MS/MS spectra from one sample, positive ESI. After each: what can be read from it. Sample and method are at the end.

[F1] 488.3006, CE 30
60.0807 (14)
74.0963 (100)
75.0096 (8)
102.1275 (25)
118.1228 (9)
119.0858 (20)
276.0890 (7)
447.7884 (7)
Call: Ion formula probably C28H42NO6+. A better scan would help confirm this. (p = 0.83) The spectrum may be mixed. RT 0.7 min.
Peaks: m/z 119.0858 C9H11+ | m/z 118.1228 C6H16NO+ | m/z 102.1275 C6H16N+ | m/z 74.0963 C4H12N+ | m/z 60.0807 C3H10N+

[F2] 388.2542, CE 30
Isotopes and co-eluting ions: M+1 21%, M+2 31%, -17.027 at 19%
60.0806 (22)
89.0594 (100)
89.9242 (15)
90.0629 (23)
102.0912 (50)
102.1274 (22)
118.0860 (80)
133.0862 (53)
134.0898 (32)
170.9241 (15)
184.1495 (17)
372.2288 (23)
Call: Ion formula probably C16H38NO9+. (p = 0.53). RT 0.7 min.
Peaks: m/z 133.0862 C6H13O3+ | m/z 89.0594 C4H9O2+

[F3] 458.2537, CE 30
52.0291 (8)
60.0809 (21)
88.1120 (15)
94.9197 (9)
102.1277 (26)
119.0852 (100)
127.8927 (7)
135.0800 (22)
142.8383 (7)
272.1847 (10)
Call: Candidate ion formulas, none certain: C26H36NO6+ 0.85. Under C26H36NO6+: assigned ions: 272.1847 C14H26NO4+, 135.0800 C9H11O+, 119.0852 C9H11+, 102.1277 C6H16N+, 88.1120 C5H14N+, 60.0809 C3H10N+. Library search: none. The spectrum may be mixed. RT 0.7 min.

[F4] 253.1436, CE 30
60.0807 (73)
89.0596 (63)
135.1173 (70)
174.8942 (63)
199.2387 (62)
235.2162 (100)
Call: Ion formula probably C14H21O4+. A better scan would help confirm this. The spectrum may be mixed. RT 0.7 min.

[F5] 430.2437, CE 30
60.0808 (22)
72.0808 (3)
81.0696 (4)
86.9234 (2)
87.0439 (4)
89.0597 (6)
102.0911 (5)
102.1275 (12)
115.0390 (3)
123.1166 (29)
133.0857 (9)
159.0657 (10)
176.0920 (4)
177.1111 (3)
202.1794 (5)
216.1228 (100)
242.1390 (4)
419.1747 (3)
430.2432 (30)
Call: [M+H]+ of C21H35NO8, probably COC(=O)CCC(=O)OCCN1C(C)(C)CC(OC(=O)CCC(=O)OC)CC1(C)C. (p = 0.74) The spectrum may be mixed. RT 0.7 min.
Peaks: m/z 430.2432 C21H36NO8+ precursor | m/z 242.1390 C12H20NO4+ | m/z 216.1228 C10H18NO4+ | m/z 202.1794 C11H24NO2+ | m/z 176.0920 C7H14NO4+ | m/z 159.0657 C7H11O4+ | m/z 133.0857 C6H13O3+ | m/z 123.1166 C9H15+ | m/z 102.1275 C6H16N+ | m/z 102.0911 C5H12NO+ | m/z 89.0597 C4H9O2+ | m/z 81.0696 C6H9+ | m/z 60.0808 C3H10N+
Possible structures for C21H35NO8 [M+H]+ (probability): COC(=O)CCC(=O)OCCN1C(C)(C)CC(OC(=O)CCC(=O)OC)CC1(C)C, p=0.74 | not listed, p=0.26

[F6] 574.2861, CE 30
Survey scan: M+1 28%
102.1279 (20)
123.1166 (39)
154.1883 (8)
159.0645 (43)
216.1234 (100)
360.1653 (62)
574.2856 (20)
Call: Ion formula probably C27H44NO12+. (p = 0.78). RT 0.7 min.
Peaks: m/z 574.2856 C27H44NO12+ precursor | m/z 360.1653 C16H26NO8+ | m/z 216.1234 C10H18NO4+ | m/z 159.0645 C7H11O4+ | m/z 123.1166 C9H15+ | m/z 102.1279 C6H16N+

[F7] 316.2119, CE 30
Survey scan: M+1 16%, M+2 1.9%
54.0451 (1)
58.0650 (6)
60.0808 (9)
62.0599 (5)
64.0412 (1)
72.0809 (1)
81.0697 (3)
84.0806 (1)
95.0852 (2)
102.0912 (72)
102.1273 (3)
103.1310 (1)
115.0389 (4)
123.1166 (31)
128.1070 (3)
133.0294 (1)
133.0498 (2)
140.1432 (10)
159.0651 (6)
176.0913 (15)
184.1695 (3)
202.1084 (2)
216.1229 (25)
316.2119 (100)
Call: [M+H]+ of C16H29NO5; a weak lead is COC(=O)CCC(=O)OCCN1C(C)(C)CC(O)CC1(C)C or something close to it. (p = 0.52). RT 0.7 min.
Peaks: m/z 316.2119 C16H30NO5+ precursor | m/z 216.1229 C10H18NO4+ | m/z 184.1695 C11H22NO+ | m/z 176.0913 C7H14NO4+ | m/z 159.0651 C7H11O4+ | m/z 140.1432 C9H18N+ | m/z 128.1070 C7H14NO+ | m/z 123.1166 C9H15+ | m/z 115.0389 C5H7O3+ | m/z 102.0912 C5H12NO+ | m/z 81.0697 C6H9+ | m/z 62.0599 C2H8NO+ | m/z 60.0808 C3H10N+ | m/z 58.0650 C3H8N+
Possible structures for C16H29NO5 [M+H]+ (probability): COC(=O)CCC(=O)OCCN1C(C)(C)CC(O)CC1(C)C, p=0.33 | C=C(CC(=O)OC)OOCCN1C(C)(C)CC(O)CC1(C)C, p=0.13 | CC1(C)CC(O)CC(C)(C)N1CCOC(=O)CCCC(=O)O (in silico), p=0.04 | not listed, p=0.50

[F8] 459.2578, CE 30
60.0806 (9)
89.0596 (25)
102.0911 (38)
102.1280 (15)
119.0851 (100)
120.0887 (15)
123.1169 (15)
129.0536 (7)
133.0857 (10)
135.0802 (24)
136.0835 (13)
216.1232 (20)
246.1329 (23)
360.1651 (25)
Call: Low-mass fragments fit 135.0802 C9H11O+, 133.0857 C6H13O3+, 123.1169 C9H15+, 119.0851 C9H11+, 102.1280 C6H16N+, 102.0911 C5H12NO+, 89.0596 C4H9O2+, 60.0806 C3H10N+. No confident formula. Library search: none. The spectrum may be mixed. RT 0.7 min.

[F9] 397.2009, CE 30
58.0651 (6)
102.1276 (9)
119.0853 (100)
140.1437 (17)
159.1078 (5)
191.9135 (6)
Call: The ion is C24H29O5+. A better scan would help confirm this. (p = 0.94) The spectrum may be mixed. RT 0.7 min.
Peaks: m/z 119.0853 C9H11+
Possible structures for C24H30O6 [M+H-H2O]+ (probability): Dimethyldibenzylidene sorbitol, Cc1ccc(C2OC3COC(c4ccc(C)c(C)c4)OC3C(C(O)CO)O2)cc1C, p=0.17 | Cc1ccc(C)c(C2OC3COC(c4cc(C)ccc4C)OC3C(C(O)CO)O2)c1, p=0.06 | not listed, p=0.77

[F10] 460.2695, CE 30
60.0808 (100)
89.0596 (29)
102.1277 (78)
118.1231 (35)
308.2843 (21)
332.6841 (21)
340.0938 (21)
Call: Low-mass fragments fit 102.1277 C6H16N+, 89.0596 C4H9O2+, 60.0808 C3H10N+. No confident formula. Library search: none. The spectrum may be mixed. RT 0.7 min.

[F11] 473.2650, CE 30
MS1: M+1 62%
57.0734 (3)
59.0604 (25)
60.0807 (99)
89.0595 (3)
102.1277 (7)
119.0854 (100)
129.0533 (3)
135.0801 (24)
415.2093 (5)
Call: Low-mass fragments fit 135.0801 C9H11O+, 119.0854 C9H11+, 102.1277 C6H16N+, 60.0807 C3H10N+, 59.0604 C2H7N2+. Candidate ion formulas, none certain: C26H37N2O6+ 0.48. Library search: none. RT 0.7 min.

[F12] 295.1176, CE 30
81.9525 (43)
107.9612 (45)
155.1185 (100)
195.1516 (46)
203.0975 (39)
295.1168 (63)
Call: Ion formula probably C15H19O6+. A better scan would help confirm this. The spectrum may be mixed. RT 0.7 min.

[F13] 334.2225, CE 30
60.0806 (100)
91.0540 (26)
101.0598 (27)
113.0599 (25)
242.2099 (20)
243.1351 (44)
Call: The ion is C16H32NO6+. A better scan would help confirm this. (p = 0.96) The spectrum may be mixed. RT 0.7 min.
Peaks: m/z 113.0599 C6H9O2+ | m/z 101.0598 C5H9O2+ | m/z 91.0540 C7H7+

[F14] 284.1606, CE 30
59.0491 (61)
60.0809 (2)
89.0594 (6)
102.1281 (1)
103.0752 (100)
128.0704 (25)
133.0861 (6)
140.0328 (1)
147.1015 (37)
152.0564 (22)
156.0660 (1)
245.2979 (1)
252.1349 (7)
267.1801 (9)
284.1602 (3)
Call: Low-mass fragments fit 147.1015 C7H15O3+, 133.0861 C6H13O3+, 128.0704 C6H10NO2+, 103.0752 C5H11O2+, 89.0594 C4H9O2+, 59.0491 C3H7O+. No confident formula. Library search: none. The spectrum may be mixed. RT 0.7 min.

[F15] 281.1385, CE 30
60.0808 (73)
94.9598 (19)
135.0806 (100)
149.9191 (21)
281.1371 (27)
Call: The ion is C15H21O5+. A better scan would help confirm this. The spectrum may be mixed. RT 0.7 min.

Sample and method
Organism: Caenorhabditis elegans
MS platform: Thermo Orbitrap ID-X Tribrid
Medium: NGM plates with OP50, 51 mM NaCl
Time: day 1 adult
Material: whole worms (day 1 adults)
Genotype: wild type
Method: positive mode lipidomics, C18
Sample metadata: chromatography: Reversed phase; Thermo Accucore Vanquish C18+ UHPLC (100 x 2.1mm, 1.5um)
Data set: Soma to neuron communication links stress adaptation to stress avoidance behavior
